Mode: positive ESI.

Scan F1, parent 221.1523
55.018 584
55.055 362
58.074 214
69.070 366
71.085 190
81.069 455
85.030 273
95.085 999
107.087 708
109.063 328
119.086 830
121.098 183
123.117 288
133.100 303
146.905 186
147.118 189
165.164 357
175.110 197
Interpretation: Neutral losses: C2H6O to 175.110. Fragments with one fitting formula: 165.164 C12H21+, 81.069 C6H9+, 69.070 C5H9+. No confident formula. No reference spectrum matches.

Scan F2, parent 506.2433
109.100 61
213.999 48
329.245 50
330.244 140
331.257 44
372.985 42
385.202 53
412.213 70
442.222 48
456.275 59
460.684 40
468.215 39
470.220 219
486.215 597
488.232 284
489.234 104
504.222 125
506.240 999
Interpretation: Neutral losses: H2O to 488.232, 2 H2O to 470.220. No confident formula. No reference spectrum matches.

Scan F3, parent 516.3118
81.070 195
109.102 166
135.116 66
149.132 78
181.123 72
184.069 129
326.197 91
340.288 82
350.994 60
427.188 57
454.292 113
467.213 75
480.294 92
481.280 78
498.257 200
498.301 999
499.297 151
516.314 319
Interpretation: Ion formula probably C28H47NNaO4S+.
Annotated peaks: 81.070 = C6H9+ | 135.116 = C10H15+ | 149.132 = C11H17+ | 181.123 = C11H17O2+ | 454.292 = C26H41NNaO4+ (C2H6S lost) | 498.301 = C28H45NNaO3S+ (H2O lost) | 516.314 = C28H47NNaO4S+ precursor

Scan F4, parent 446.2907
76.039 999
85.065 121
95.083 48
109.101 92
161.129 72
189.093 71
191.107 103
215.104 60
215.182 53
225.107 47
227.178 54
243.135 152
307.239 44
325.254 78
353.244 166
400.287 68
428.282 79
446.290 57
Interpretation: Fragments with one fitting formula: 109.101 C8H13+, 76.039 C2H6NO2+. No confident formula. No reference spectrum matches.

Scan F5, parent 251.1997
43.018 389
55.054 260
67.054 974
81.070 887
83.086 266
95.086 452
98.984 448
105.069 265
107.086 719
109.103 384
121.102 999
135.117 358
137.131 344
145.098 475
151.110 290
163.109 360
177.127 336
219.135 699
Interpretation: Fragments with one fitting formula: 95.086 C7H11+, 83.086 C6H11+, 81.070 C6H9+, 67.054 C5H7+. No confident formula. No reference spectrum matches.

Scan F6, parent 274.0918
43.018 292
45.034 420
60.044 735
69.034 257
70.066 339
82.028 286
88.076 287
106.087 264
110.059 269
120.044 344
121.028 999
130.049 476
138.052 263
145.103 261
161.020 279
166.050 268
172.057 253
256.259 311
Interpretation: Ion formula probably C11H16NO7+. Likely class: Carboxylic acids and derivatives.
Annotated peaks: 43.018 = C2H3O+ | 45.034 = C2H5O+ | 60.044 = C2H6NO+ | 69.034 = C4H5O+ | 88.076 = C4H10NO+ | 110.059 = C6H8NO+ | 120.044 = C7H6NO+ | 121.028 = C7H5O2+ | 130.049 = C5H8NO3+ | 166.050 = C8H8NO3+
Ranked candidates for C11H17NO8 [M+H-H2O]+: 48% 5-N-Acetyl-2-deoxy-2,3-didehydro-neuraminic acid, CC(=O)NC1C(O)C=C(C(=O)O)OC1C(O)C(O)CO | 52% something else

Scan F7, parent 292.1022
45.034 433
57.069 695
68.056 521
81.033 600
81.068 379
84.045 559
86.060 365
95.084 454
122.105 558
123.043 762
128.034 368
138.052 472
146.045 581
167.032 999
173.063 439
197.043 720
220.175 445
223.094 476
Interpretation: Ion formula probably C11H18NO8+. Another ion of the same compound would help confirm this.

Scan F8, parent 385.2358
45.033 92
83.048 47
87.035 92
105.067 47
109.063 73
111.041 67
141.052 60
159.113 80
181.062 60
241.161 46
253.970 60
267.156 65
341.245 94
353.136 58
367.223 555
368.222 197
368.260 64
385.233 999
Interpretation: Neutral losses: CO2 to 341.245. Fragments with one fitting formula: 45.033 C2H5O+. No confident formula. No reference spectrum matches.

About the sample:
Sample origin: Homo sapiens
MS platform: 6545 Q-TOF LC/MS
Study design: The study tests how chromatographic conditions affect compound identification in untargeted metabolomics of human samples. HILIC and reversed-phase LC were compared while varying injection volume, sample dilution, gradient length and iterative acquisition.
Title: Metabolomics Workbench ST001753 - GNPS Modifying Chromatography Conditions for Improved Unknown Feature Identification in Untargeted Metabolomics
